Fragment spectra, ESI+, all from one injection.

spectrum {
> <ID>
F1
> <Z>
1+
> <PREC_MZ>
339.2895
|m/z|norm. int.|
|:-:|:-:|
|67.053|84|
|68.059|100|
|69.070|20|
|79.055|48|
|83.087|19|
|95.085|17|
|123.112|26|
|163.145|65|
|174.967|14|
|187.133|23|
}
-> Best ion formula, uncertain: C21H39O3+. May be an in-source fragment. Much of the strong signal is not assigned to this ion. tR 3.1 min.

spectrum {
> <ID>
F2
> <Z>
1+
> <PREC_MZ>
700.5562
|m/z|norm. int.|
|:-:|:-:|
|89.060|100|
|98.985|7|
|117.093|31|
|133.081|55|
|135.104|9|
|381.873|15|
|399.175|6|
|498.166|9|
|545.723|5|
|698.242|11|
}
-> Ion C36H78NO11+, likely [M+NH4]+ of C36H74O11; structure open. Much of the strong signal is not assigned to this ion. tR 3.2 min.

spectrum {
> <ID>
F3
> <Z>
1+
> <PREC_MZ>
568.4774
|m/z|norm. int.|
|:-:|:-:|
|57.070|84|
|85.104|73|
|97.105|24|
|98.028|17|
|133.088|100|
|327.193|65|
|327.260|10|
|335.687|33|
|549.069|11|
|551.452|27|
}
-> Best ion formula, uncertain: C30H66NO8+. tR 3.2 min.

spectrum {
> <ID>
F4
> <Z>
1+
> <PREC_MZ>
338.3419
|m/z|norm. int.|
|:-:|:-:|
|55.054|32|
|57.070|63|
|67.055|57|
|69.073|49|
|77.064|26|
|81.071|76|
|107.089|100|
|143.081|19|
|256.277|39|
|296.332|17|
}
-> Best ion formula, uncertain: C22H44NO+. tR 3.3 min.

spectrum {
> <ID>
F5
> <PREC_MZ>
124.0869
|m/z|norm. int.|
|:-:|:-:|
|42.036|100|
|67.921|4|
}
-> Ion C6H10N3+, likely [M+H]+ of C6H9N3; structure open. Much of the strong signal is not assigned to this ion. tR 3.4 min.

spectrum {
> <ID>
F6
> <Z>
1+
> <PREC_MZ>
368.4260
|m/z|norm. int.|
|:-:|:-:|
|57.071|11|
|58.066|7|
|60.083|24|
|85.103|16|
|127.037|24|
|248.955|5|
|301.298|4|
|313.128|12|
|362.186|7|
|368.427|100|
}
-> Ion C25H54N+, likely [M]+ of C25H54N; structure open. tR 3.4 min.

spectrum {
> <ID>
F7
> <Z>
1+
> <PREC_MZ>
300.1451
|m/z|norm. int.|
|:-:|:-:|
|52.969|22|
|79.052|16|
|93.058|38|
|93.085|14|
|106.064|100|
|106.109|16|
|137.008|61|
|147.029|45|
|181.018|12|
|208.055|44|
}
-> Fragments with one fitting formula: 106.064 C7H8N+. Formula candidates: C14H22NO6+ (score 0.11, explains 30%). tR 3.5 min.

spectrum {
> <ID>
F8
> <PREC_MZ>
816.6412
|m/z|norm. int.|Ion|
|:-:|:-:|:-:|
|57.069|22||
|85.095|19||
|89.060|38|C4H9O2+|
|133.086|100|C6H13O3+|
|175.094|17||
|177.107|39||
|265.163|13|C12H25O6+|
|721.995|14||
|799.558|16||
|816.637|89|C42H90NO13+ (precursor)|
}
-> [M+NH4]+ of C42H86O13; a weak lead is CCCCCCCCCCCCCCCCCCOCCOCCOCCOCCOCCOCCOCCOCCOCCOCCOCCOCCO or something close to it. Class: Organooxygen compounds. tR 3.5 min.
Possible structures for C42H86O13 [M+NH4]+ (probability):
CCCCCCCCCCCCCCCCCCOCCOCCOCCOCCOCCOCCOCCOCCOCCOCCOCCOCCO (0.38)
CCCCCCCCCOCCOCCOCCOCCOCCOCCOCCOCCOCCOCCOCCOCCOCCCCCCCCC (0.11)
something else (0.51)

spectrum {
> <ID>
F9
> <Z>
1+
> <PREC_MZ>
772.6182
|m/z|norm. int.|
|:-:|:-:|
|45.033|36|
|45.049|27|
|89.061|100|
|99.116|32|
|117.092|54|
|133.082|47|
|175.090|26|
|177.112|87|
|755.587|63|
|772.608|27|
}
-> Best ion formula, uncertain: C40H86NO12+. A better scan would help confirm this. tR 3.6 min.

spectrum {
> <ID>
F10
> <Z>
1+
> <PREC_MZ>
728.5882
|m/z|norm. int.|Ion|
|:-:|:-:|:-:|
|45.036|15||
|57.070|31|C4H9+|
|83.087|32||
|85.100|56||
|89.059|100||
|133.086|49||
|221.134|20||
|265.166|20|C15H23NO3+•|
|459.276|19||
|711.557|22||
}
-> Best ion formula, uncertain: C38H82NO11+. tR 3.6 min.

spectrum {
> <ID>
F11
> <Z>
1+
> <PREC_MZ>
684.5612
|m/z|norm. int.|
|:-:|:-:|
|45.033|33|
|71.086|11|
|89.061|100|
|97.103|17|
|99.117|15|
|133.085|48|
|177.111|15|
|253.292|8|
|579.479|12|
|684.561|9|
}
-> Ion C36H78NO10+, likely [M+NH4]+ of C36H74O10; structure open. tR 3.6 min.

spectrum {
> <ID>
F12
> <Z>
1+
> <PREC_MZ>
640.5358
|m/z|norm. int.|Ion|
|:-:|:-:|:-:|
|45.033|100|C2H5O+|
|71.086|20|C5H11+|
|87.043|10||
|89.058|78||
|97.101|18|C7H13+|
|133.084|26||
|177.117|14||
|179.118|14||
|265.159|9||
|623.511|20|C34H71O9+ (loss of NH3)|
}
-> Best ion formula, uncertain: C34H74NO9+. A better scan would help confirm this. tR 3.6 min.
Possible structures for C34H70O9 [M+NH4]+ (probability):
CCCCCCCCCCCCCCCCCCOCCOCCOCCOCCOCCOCCOCCOCCO (0.24)
CCCCCCCCCCOCCOCCOCCOCCOCCOCCOCCOCCOCCCCCCCC (0.05)
CCCCCCCCCCCCCOCCOCCOCCOCCOCCOCCOCCOCCOCCCCC (0.04)
something else (0.67)

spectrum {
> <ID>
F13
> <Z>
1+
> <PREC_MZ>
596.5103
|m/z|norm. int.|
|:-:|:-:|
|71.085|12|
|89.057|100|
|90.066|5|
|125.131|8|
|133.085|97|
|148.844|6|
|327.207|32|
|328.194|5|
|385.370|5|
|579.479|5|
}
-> Best ion formula, uncertain: C32H70NO8+. tR 3.7 min.

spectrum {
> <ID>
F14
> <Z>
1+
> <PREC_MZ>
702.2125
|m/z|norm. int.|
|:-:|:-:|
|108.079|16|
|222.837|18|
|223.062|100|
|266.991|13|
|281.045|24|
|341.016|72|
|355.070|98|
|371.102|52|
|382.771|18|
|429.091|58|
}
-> Reads as siloxane background ion. A better scan would help confirm this. tR 3.7 min.

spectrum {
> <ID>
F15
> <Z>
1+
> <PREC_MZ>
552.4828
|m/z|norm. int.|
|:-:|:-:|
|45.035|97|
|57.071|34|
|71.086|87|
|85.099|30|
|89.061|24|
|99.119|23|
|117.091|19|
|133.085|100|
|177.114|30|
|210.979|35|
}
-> Best ion formula, uncertain: C30H66NO7+. Much of the strong signal is not assigned to this ion. tR 3.7 min.

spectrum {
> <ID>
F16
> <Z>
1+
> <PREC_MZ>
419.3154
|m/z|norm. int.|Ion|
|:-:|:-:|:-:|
|47.068|3||
|57.068|45||
|71.086|26|C5H11+|
|90.933|6||
|149.023|100|C8H5O3+|
|149.086|4||
|258.867|3||
|296.184|5||
|334.657|6||
|341.708|4||
}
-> Ion C26H43O4+, likely [M+H]+ of C26H42O4; structure open. Class: Benzene and substituted derivatives. A better scan would help confirm this. tR 3.8 min.
Possible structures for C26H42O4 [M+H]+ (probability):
Bis(3,5,5-trimethylhexyl) phthalate, CC(CCOC(=O)c1ccccc1C(=O)OCCC(C)CC(C)(C)C)CC(C)(C)C (0.20)
Diisononyl phthalate, CC(C)CCCCCCOC(=O)c1ccccc1C(=O)OCCCCCCC(C)C (0.03)
bis(4,5-dimethylheptyl) benzene-1,2-dicarboxylate, CCC(C)C(C)CCCOC(=O)c1ccccc1C(=O)OCCCC(C)C(C)CC (0.03)
something else (0.74)

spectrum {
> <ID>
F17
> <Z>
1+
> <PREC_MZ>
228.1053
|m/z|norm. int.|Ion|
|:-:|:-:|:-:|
|41.040|30||
|71.893|5||
|93.056|10||
|106.065|100|C7H8N+ (loss of C4H10O2S)|
|106.093|13||
|124.841|5||
|132.162|7||
|172.208|4||
|182.938|5||
|203.981|4||
}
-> Ion C11H18NO2S+, likely [M+H]+ of C11H17NO2S; structure open. tR 3.9 min.

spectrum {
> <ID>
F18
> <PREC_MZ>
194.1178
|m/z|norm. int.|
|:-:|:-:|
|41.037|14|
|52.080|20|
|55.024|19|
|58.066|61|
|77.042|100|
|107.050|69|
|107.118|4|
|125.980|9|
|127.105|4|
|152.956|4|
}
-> Best ion formula, uncertain: C11H16NO2+. A better scan would help confirm this. Much of the strong signal is not assigned to this ion. tR 4.0 min.

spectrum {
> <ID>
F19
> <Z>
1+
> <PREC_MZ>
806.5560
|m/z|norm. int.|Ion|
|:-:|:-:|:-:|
|45.048|19||
|184.073|100|C5H15NO4P+|
|184.121|6||
|226.083|12|C7H17NO5P+|
|425.209|8||
|439.382|15|C30H49NO+•|
|500.814|6||
|538.336|13||
|550.355|16||
|661.458|10|C39H66O6P+ (loss of C3H15NO5)|
}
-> Best ion formula, uncertain: C42H81NO11P+. A better scan would help confirm this. tR 4.1 min.

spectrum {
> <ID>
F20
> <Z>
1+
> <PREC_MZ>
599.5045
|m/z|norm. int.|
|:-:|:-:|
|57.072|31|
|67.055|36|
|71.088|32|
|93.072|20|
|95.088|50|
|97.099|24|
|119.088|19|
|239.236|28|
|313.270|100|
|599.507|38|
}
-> Best ion formula, uncertain: C39H67O4+. Much of the strong signal is not assigned to this ion. tR 4.3 min.

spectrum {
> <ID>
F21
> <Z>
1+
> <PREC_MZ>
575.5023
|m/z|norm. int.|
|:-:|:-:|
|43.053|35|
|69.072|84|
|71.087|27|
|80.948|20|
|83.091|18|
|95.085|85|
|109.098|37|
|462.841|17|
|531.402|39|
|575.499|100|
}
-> Fragments with one fitting formula: 95.085 C7H11+. tR 4.4 min.

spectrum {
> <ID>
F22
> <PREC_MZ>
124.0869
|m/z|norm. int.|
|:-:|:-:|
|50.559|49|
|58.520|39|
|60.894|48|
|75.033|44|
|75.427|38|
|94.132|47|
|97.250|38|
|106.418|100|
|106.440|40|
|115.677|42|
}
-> Ion C6H10N3+, likely [M+H]+ of C6H9N3; structure open. Much of the strong signal is not assigned to this ion. tR 4.5 min.

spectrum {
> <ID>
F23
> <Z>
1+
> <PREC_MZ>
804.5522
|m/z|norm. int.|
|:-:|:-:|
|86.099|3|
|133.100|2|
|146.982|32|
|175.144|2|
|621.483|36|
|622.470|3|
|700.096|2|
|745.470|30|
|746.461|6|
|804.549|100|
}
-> Best ion formula, uncertain: C46H79NO8P+. A better scan would help confirm this. tR 4.6 min.

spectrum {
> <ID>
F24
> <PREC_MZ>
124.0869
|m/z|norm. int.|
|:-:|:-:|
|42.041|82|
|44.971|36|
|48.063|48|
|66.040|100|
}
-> Ion C6H10N3+, likely [M+H]+ of C6H9N3; structure open. Much of the strong signal is not assigned to this ion. tR 4.7 min.

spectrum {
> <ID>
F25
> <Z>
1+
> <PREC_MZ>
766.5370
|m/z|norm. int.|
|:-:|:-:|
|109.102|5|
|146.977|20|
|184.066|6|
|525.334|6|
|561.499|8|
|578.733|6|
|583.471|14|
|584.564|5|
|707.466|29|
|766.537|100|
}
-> Best ion formula, uncertain: C41H78NNaO8P+. tR 4.7 min.

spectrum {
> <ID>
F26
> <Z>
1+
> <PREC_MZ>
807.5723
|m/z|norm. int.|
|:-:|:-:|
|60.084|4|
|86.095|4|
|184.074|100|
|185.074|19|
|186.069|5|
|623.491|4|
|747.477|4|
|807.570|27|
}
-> Best ion formula, uncertain: C44H82NNaO8P+. Class: Glycerophospholipids. What was isolated is the M+1 isotope of that ion. tR 4.8 min.

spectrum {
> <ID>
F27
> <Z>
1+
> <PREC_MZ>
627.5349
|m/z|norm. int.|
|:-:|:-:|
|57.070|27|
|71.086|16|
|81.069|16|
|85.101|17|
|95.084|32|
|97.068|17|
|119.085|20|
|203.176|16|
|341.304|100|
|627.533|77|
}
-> Fragments with one fitting formula: 119.085 C9H11+, 85.101 C6H13+, 57.070 C4H9+. tR 4.9 min.

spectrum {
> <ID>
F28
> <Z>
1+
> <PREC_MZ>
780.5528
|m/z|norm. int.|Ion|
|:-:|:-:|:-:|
|67.054|3|C5H7+|
|86.097|6||
|146.982|24|C2H5NaO4P+|
|184.077|4||
|575.499|5|C35H68NaO4+|
|597.483|21||
|598.495|4||
|721.476|39|C39H71NaO8P+ (loss of C3H9N)|
|722.477|3||
|780.550|100|C42H80NNaO8P+ (precursor)|
}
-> A weak lead: PC 34:2, C42H80NO8P, [M+Na]+. tR 4.9 min.

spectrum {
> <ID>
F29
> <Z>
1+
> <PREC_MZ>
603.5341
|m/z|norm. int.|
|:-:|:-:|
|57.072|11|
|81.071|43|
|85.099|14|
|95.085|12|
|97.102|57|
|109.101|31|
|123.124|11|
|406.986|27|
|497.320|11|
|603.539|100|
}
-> Fragments with one fitting formula: 109.101 C8H13+, 95.085 C7H11+. tR 5.0 min.

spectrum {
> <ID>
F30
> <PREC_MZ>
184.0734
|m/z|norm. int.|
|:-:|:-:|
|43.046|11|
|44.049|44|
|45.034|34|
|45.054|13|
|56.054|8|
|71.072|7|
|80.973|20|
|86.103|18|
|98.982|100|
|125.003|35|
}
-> Ion formula C5H15NO4P+; adduct and structure open. Much of the strong signal is not assigned to this ion. tR 5.0 min.

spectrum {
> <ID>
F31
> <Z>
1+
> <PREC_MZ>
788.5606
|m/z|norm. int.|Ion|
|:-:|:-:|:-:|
|146.979|39||
|184.073|79|C5H15NO4P+|
|185.077|31||
|186.076|33|C8H12NO4+|
|187.071|14||
|605.486|23||
|647.477|26|C39H68O5P+ (loss of C7H11NO2)|
|729.483|49|C43H70O7P+ (loss of C3H9N)|
|769.557|27||
|788.558|100|C46H79NO7P+ (precursor)|
}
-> A weak lead: PC O-38:8, C46H78NO7P, [M+H]+. tR 5.2 min.

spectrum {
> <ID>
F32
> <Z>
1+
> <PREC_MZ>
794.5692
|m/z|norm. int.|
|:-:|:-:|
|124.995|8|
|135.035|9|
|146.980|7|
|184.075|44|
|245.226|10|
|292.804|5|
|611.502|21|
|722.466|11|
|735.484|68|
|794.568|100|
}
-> Best ion formula, uncertain: C45H81NO8P+. tR 5.2 min.

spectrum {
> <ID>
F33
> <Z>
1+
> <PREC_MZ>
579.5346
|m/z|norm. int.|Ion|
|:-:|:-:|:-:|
|57.069|46|C4H9+|
|69.070|19|C5H9+|
|71.088|40||
|81.071|35|C6H9+|
|83.084|19||
|85.102|47|C6H13+|
|95.084|26||
|97.099|24||
|109.099|27||
|579.533|100|C37H71O4+ (precursor)|
}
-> Best ion formula, uncertain: C37H71O4+. A better scan would help confirm this. tR 5.5 min.

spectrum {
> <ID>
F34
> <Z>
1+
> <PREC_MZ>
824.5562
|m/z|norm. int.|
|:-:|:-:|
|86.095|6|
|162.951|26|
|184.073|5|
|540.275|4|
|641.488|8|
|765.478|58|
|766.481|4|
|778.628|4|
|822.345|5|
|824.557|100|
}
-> Best ion formula, uncertain: C47H80NNaO7P+. tR 5.6 min.

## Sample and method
Species: Mus musculus
Preparation in this study: Plasma lipidomics by CSH column LC-QTOF (Agilent 6530B), positive mode, MS/MS of pooled samples.
Run details: method: CSH lipidomics, positive mode, MS/MS, Agilent 6530B QTOF; material: plasma; strain: NOD; health: non-diabetic
Title: Metabolomics Workbench ST000075 - GNPS - Combined Metabolomics and Lipidomics of Type 1 Diabetes (QTOF)
Keywords: Metabolomics Workbench, ST000075, biomarker study
